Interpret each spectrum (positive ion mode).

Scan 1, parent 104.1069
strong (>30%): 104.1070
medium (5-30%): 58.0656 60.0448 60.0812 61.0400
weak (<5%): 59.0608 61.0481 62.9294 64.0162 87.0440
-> Likely Choline, C[N+](C)(C)CCO (C5H14NO, [M]+). Likely class: Organonitrogen compounds. Retention time: 358 s.
Chance of each structure for C5H14NO [M]+: 0.81 Choline, C[N+](C)(C)CCO; 0.19 other
Peaks: 58.0656: C3H8N+ dimethyliminium; 60.0448: C2H6NO+ loss of C3H8; 60.0812: C3H10N+ protonated trimethylamine; 104.1070: precursor

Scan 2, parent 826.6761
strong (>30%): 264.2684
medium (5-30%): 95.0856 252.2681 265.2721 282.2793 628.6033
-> Probably HexCer 42:2;O3, C48H91NO9, as [M+H]+. Retention time: 359 s.
Peaks: 95.0856: C7H11+; 252.2681: C17H34N+; 264.2684: C18H34N+; 282.2793: C18H36NO+; 628.6033: C42H78NO2+

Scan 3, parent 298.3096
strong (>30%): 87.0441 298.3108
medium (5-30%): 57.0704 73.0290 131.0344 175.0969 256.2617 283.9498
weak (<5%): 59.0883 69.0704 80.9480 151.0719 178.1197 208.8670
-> Composition C19H40NO+; not identified further. A better scan would help confirm this. Retention time: 363 s.

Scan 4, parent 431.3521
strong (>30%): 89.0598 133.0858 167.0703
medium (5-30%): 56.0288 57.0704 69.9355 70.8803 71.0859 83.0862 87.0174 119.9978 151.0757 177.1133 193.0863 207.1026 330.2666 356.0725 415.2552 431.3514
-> Best ion formula, uncertain: C28H47O3+. Retention time: 380 s.
Chance of each structure for C28H46O3 [M+H]+: 0.14 CC(=CCC1=C(O)C(C)=C(C)C(=O)C1=O)CCCC(C)CCCC(C)CCCC(C)C; 0.10 CC1=C(C)C2=C(CCC(C)(CCCC(C)CCCC(C)CCCC(C)C)O2)C(=O)C1=O; 0.06 COC1=C(CC=C(C)CCCC(C)CCCC(C)CCCC(C)C)C(=O)C(C)=CC1=O; 0.70 other
Peaks: 57.0704: C4H9+; 71.0859: C5H11+; 83.0862: C6H11+; 151.0757: C9H11O2+; 167.0703: C9H11O3+; 193.0863: C11H13O3+; 431.3514: precursor

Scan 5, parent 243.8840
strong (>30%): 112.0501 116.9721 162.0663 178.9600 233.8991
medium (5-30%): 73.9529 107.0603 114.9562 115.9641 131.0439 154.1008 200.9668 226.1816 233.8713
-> Likely inorganic or metal-containing ion. Retention time: 382 s.

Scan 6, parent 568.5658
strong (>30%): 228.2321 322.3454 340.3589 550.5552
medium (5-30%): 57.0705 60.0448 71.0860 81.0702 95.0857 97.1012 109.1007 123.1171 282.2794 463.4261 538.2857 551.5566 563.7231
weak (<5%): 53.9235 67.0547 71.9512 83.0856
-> Tentatively the lipid Cer 36:0;O2 (C36H73NO3, [M+H]+). Retention time: 383 s.
Peaks: 57.0705: C4H9+; 60.0448: C2H6NO+; 67.0547: C5H7+; 71.0860: C5H11+; 81.0702: C6H9+; 83.0856: C6H11+; 95.0857: C7H11+; 97.1012: C7H13+; 109.1007: C8H13+; 123.1171: C9H15+; 228.2321: C14H30NO+; 282.2794: C18H36NO+; 322.3454: C22H44N+; 550.5552: C36H72NO2+ loss of H2O

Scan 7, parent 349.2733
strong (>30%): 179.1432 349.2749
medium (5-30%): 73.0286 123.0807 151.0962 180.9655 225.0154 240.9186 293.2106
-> Likely formula C22H36O3 ([M+H]+, ion C22H37O3+). Retention time: 385 s.
Chance of each structure for C22H36O3 [M+H]+: 0.14 12,15-Epoxy-13,14-dimethyleicosa-10,12,14-trienoic acid, CCCCCc1oc(C=CCCCCCCCCC(=O)O)c(C)c1C; 0.86 other
Peaks: 73.0286: C3H5O2+; 123.0807: C8H11O+; 179.1432: C12H19O+; 293.2106: C18H29O3+ loss of C4H8; 349.2749: precursor

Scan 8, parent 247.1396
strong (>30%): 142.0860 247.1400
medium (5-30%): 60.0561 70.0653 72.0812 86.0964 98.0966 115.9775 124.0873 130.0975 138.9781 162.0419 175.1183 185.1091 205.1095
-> Likely Octopine, CC(NC(CCCNC(=N)N)C(=O)O)C(=O)O (C9H18N4O4, [M+H]+). Likely class: Carboxylic acids and derivatives. Retention time: 398 s.
Chance of each structure for C9H18N4O4 [M+H]+: 0.71 Octopine, CC(NC(CCCNC(=N)N)C(=O)O)C(=O)O; 0.29 other
Peaks: 70.0653: C4H8N+; 72.0812: C4H10N+; 86.0964: C5H12N+; 98.0966: C6H12N+; 124.0873: C6H10N3+; 130.0975: C5H12N3O+; 142.0860: C7H12NO2+; 175.1183: C6H15N4O2+ (*NC(CCCNC(=N)N)C(=O)O); 247.1400: precursor

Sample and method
Source given for the study: environmental samples
Acquired on: Q Exactive
Preparation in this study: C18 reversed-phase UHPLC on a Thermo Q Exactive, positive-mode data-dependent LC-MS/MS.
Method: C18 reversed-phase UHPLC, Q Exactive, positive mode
Data set: EMP 500 Metabolomics
Repository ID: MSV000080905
